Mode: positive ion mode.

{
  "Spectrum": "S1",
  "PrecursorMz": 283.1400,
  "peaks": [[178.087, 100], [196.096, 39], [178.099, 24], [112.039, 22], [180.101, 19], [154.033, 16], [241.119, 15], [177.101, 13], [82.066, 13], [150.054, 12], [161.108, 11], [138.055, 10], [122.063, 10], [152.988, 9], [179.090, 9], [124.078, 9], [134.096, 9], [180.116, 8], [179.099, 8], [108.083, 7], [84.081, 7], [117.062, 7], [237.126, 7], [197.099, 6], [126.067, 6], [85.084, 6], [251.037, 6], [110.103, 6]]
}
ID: Likely formula C12H18N4O4 ([M+H]+, ion C12H19N4O4+). This scan alone may not settle the call. RT = 1.7 min Collision energy 15.
Annotated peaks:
- m/z 241.119 C11H17N2O4+ (CH2N2 lost)
- m/z 178.099 C9H12N3O+
- m/z 178.087 C10H12NO2+
- m/z 161.108 C10H13N2+
- m/z 134.096 C9H12N+
- m/z 126.067 C5H8N3O+
- m/z 108.083 C7H10N+
- m/z 84.081 C5H10N+
- m/z 82.066 C5H8N+

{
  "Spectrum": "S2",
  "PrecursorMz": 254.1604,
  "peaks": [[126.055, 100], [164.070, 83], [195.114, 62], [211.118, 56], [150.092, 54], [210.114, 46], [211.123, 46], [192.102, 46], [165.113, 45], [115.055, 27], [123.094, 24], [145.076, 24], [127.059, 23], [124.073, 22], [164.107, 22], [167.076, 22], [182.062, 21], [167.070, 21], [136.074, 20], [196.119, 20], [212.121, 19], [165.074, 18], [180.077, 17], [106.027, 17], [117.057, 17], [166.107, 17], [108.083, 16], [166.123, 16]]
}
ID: No confident match or formula. The spectrum may be mixed. RT = 1.7 min Collision energy 15.

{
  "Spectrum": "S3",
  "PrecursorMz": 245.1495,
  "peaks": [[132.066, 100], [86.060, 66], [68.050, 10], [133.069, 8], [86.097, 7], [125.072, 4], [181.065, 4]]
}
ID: [M+H]+ of C11H20N2O4; a weak lead is CC(C)CC(N)C(=O)N1CC(O)CC1C(=O)O or something close to it. RT = 1.7 min Collision energy 15.
Annotated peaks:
- m/z 132.066 C5H10NO3+
- m/z 86.097 C5H12N+
- m/z 86.060 C4H8NO+
- m/z 68.050 C4H6N+
Possible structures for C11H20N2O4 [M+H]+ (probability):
- CC(C)CC(N)C(=O)N1CC(O)CC1C(=O)O (0.64)
- isoleucyl-hydroxyproline, CCC(C)C(N)C(=O)N1CC(O)CC1C(=O)O (0.13)
- none of these (0.23)

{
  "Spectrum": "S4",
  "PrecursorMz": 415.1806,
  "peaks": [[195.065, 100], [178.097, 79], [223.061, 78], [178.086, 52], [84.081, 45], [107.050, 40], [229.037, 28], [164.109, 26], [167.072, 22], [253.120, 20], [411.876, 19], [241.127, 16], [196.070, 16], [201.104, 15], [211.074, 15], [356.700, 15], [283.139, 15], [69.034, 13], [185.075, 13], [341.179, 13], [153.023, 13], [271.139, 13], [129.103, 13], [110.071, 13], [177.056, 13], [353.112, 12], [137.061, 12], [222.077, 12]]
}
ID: Fragments with one fitting formula: 84.081 C5H10N+. Possible markers: 84.081 (lysine or pipecolate immonium). Tentative formulas, best first: C21H27N4O3S+ 0.30. The spectrum may be mixed. RT = 1.7 min Collision energy 15.

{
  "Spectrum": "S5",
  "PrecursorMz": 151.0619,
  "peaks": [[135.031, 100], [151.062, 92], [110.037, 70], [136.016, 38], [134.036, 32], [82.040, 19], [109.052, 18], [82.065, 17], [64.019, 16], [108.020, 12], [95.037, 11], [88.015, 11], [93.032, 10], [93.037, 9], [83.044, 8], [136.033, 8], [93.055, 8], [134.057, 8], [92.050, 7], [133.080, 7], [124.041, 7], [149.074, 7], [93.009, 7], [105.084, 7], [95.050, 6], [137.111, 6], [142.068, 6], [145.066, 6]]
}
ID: Best ion formula, uncertain: C6H7N4O+. RT = 1.8 min Collision energy 15.
Annotated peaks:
- m/z 151.062 precursor
- m/z 135.031 C5H3N4O+ (CH4 lost)
- m/z 134.036 C6H4N3O+ (NH3 lost)
- m/z 110.037 C4H4N3O+ (C2H3N lost)
- m/z 109.052 C4H5N4+ (C2H2O lost)
- m/z 108.020 C4H2N3O+ (C2H5N lost)
- m/z 93.009 C4HN2O+ (C2H6N2 lost)
- m/z 82.040 C3H4N3+ (C3H3NO lost)
- m/z 64.019 C4H2N+ (C2H5N3O lost)

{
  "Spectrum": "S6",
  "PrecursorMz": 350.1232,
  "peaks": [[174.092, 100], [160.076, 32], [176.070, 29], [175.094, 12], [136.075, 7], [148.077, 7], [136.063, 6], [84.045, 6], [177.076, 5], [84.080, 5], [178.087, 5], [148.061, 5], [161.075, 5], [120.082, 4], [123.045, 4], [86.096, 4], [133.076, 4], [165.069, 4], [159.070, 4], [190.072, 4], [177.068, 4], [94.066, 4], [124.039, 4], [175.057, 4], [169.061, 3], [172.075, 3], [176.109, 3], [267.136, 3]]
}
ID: Best ion formula, uncertain: C17H20NO7+. RT = 1.8 min Collision energy 15.
Annotated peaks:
- m/z 190.072 C7H12NO5+
- m/z 178.087 C10H12NO2+
- m/z 174.092 C11H12NO+
- m/z 160.076 C10H10NO+
- m/z 148.077 C9H10NO+
- m/z 148.061 C5H10NO4+
- m/z 136.075 C8H10NO+
- m/z 123.045 C7H7O2+
- m/z 120.082 C8H10N+
- m/z 86.096 C5H12N+
- m/z 84.045 C4H6NO+

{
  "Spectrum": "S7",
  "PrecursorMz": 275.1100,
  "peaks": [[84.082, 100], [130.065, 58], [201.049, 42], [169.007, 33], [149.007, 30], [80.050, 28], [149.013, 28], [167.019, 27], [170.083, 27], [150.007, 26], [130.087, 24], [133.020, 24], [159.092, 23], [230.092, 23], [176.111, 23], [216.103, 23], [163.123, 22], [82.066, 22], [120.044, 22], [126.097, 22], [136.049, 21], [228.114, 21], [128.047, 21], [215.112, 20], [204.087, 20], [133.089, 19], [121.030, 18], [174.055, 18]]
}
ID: Fragments with one fitting formula: 84.082 C5H10N+, 82.066 C5H8N+. Possible markers: 84.082 (lysine or pipecolate immonium). RT = 1.8 min Collision energy 15.

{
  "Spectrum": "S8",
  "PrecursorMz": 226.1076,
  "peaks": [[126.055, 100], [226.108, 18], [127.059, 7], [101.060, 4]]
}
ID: Best ion formula, uncertain: C11H16NO4+. RT = 1.9 min Collision energy 15.
Annotated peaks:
- m/z 226.108 precursor
- m/z 126.055 C6H8NO2+

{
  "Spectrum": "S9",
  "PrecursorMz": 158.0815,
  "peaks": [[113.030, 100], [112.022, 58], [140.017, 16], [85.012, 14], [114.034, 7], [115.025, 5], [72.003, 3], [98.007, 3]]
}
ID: Best ion formula, uncertain: C7H12NO3+. This spectrum alone may not be enough to confirm it. Some main peaks are unassigned, so the spectrum may be mixed. RT = 1.9 min Collision energy 15.

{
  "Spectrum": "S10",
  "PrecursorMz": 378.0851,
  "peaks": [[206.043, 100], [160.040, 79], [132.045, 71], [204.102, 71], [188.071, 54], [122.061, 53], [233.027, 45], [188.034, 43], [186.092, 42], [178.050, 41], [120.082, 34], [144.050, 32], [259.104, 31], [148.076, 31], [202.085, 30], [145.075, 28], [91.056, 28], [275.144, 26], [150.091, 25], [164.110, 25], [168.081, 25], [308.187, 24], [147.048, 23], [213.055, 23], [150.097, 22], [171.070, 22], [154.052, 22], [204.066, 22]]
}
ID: Fragments with one fitting formula: 120.082 C8H10N+. Possible markers: 120.082 (phenylalanine immonium). RT = 2.0 min Collision energy 15.

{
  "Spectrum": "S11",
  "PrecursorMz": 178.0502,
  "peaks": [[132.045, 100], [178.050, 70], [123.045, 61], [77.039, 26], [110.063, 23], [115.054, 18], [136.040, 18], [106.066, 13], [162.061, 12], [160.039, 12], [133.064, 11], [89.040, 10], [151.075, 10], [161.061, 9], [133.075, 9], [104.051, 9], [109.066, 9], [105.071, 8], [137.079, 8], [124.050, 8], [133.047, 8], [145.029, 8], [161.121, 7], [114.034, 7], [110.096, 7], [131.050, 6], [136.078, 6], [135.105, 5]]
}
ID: Best ion formula, uncertain: C9H8NO3+. RT = 2.0 min Collision energy 15.
Annotated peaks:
- m/z 178.050 precursor
- m/z 160.039 C9H6NO2+ (H2O lost)
- m/z 136.040 C7H6NO2+ (C2H2O lost)
- m/z 132.045 C8H6NO+ (CH2O2 lost)
- m/z 123.045 C7H7O2+ (C2HNO lost)
- m/z 106.066 C7H8N+ (C2O3 lost)
- m/z 89.040 C7H5+ (C2H3NO3 lost)
- m/z 77.039 C6H5+

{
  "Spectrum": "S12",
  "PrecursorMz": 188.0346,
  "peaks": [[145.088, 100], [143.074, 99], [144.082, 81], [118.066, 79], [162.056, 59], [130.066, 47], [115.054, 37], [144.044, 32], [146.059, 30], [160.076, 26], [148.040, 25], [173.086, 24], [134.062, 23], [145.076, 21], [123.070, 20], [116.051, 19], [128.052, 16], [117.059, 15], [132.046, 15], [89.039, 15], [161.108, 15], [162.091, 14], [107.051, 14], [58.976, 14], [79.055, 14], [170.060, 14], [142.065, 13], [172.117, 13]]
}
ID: Composition C10H6NO3+; not identified further. Another ion of the same compound would help confirm this. Some main peaks are unassigned, so the spectrum may be mixed. RT = 2.0 min Collision energy 15.

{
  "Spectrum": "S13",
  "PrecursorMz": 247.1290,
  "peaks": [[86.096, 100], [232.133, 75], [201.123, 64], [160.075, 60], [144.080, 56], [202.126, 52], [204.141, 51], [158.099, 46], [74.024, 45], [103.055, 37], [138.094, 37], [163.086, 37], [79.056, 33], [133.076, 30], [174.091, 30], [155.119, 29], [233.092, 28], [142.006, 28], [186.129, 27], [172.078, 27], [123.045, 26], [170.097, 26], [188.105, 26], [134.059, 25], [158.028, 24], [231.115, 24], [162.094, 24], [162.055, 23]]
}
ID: Best ion formula, uncertain: C10H19N2O5+. This spectrum alone may not be enough to confirm it. RT = 2.0 min Collision energy 15.
Annotated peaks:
- m/z 201.123 C9H17N2O3+ (CH2O2 lost)
- m/z 163.086 C9H11N2O+ (CH8O4 lost)
- m/z 162.055 C9H8NO2+ (CH11NO3 lost)
- m/z 155.119 C8H15N2O+ (C2H4O4 lost)
- m/z 133.076 C8H9N2+
- m/z 123.045 C7H7O2+
- m/z 103.055 C8H7+
- m/z 86.096 C5H12N+
- m/z 79.056 C6H7+
- m/z 74.024 C2H4NO2+
Possible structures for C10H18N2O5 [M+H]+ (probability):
- gamma-glutamylvaline, CC(C)C(NC(=O)CCC(N)C(=O)O)C(=O)O (0.14)
- 2-amino-5-[[(1S)-1-carboxybutyl]amino]-5-oxopentanoic acid, CCCC(NC(=O)CCC(N)C(=O)O)C(=O)O (0.10)
- none of these (0.76)

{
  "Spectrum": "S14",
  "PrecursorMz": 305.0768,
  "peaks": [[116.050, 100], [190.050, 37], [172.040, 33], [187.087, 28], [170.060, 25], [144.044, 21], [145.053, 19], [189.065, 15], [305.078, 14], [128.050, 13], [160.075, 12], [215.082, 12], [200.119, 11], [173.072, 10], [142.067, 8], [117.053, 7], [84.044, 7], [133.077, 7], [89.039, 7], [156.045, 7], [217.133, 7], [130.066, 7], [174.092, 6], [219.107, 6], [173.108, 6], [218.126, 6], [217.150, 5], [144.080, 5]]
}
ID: Best ion formula, uncertain: C14H13N2O6+. This spectrum alone may not be enough to confirm it. RT = 2.1 min Collision energy 15.
Annotated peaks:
- m/z 305.078 precursor
- m/z 215.082 C12H11N2O2+ (C2H2O4 lost)
- m/z 190.050 C10H8NO3+
- m/z 189.065 C10H9N2O2+
- m/z 187.087 C11H11N2O+
- m/z 174.092 C11H12NO+
- m/z 173.108 C11H13N2+
- m/z 173.072 C10H9N2O+
- m/z 172.040 C10H6NO2+
- m/z 170.060 C11H8NO+
- m/z 160.075 C10H10NO+
- m/z 156.045 C10H6NO+
- m/z 144.080 C10H10N+
- m/z 144.044 C9H6NO+
- m/z 133.077 C8H9N2+
- m/z 130.066 C9H8N+
- m/z 128.050 C9H6N+
- m/z 116.050 C8H6N+
- m/z 89.039 C7H5+
- m/z 84.044 C4H6NO+

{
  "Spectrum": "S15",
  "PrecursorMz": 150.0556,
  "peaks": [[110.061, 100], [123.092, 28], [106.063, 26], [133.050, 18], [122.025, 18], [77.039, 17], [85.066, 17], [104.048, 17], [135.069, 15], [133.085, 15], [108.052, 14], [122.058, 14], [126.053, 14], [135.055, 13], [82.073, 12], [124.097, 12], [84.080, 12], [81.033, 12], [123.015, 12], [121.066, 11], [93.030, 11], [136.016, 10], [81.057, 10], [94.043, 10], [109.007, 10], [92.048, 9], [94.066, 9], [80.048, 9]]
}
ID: Best ion formula, uncertain: C8H8NO2+. RT = 2.1 min Collision energy 15.

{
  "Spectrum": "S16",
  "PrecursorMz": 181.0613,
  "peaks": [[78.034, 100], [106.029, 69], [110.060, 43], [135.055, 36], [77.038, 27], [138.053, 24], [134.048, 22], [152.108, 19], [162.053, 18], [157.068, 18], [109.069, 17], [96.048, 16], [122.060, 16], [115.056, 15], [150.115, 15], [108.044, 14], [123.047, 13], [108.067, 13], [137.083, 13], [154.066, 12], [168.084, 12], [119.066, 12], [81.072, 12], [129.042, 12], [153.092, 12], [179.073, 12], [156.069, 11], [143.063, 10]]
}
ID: Best ion formula, uncertain: C8H9N2O3+. RT = 2.2 min Collision energy 15.
Annotated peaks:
- m/z 135.055 C7H7N2O+ (CH2O2 lost)
- m/z 122.060 C7H8NO+ (CHNO2 lost)
- m/z 110.060 C6H8NO+ (C2HNO2 lost)
- m/z 108.044 C6H6NO+ (C2H3NO2 lost)
- m/z 106.029 C6H4NO+ (C2H5NO2 lost)
- m/z 78.034 C5H4N+
- m/z 77.038 C6H5+
Possible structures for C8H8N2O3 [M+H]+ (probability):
- Nicotinuric acid, O=C(O)CNC(=O)c1cccnc1 (0.11)
- none of these (0.89)

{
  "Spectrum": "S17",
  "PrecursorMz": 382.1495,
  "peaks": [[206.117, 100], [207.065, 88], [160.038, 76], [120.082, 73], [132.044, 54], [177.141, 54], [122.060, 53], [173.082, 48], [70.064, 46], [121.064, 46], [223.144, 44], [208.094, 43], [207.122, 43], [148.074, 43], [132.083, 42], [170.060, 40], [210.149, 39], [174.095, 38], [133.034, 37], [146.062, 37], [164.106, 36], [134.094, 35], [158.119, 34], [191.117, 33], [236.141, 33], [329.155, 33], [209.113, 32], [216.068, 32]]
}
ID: Mass differences fit C6H8O6 to 206.117. Fragments with one fitting formula: 120.082 C8H10N+, 70.064 C4H8N+. Possible markers: 120.082 (phenylalanine immonium), 70.064 (proline immonium). RT = 2.2 min Collision energy 15.

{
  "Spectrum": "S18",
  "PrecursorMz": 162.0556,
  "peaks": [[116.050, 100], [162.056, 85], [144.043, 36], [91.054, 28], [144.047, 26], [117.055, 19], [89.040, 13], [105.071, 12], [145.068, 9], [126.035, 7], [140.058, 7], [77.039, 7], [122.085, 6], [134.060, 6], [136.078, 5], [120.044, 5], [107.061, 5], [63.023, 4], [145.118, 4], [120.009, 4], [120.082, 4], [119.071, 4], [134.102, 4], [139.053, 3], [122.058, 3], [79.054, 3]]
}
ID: Likely formula C9H7NO2 ([M+H]+, ion C9H8NO2+). RT = 2.2 min Collision energy 15.
Annotated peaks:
- m/z 162.056 precursor
- m/z 134.060 C8H8NO+ (CO lost)
- m/z 120.044 C7H6NO+ (C2H2O lost)
- m/z 116.050 C8H6N+ (CH2O2 lost)
- m/z 91.054 C7H7+ (C2HNO2 lost)
- m/z 89.040 C7H5+ (C2H3NO2 lost)
- m/z 77.039 C6H5+ (C3H3NO2 lost)
- m/z 63.023 C5H3+ (C4H5NO2 lost)
Possible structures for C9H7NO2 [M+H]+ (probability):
- 1,5-isoquinolinediol, O=c1[nH]ccc2c(O)cccc12 (0.10)
- Quinoline-4,8-diol, Oc1ccnc2c(O)cccc12 (0.05)
- 2,8-Quinolinediol, O=c1ccc2cccc(O)c2[nH]1 (0.05)
- none of these (0.80)

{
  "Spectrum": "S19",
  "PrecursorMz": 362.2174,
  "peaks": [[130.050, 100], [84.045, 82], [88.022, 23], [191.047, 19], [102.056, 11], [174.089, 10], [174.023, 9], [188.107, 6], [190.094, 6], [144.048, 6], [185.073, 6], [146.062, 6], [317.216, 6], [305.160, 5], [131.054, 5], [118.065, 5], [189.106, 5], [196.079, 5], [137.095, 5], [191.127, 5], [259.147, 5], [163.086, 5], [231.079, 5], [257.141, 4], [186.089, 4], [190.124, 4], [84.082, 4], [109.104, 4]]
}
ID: Fragments with one fitting formula: 102.056 C4H8NO2+, 84.045 C4H6NO+. Possible markers: 84.045 (glutamate or glutamine fragment). RT = 2.2 min Collision energy 15.

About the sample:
Instrument: Waters SYNAPT G2-S
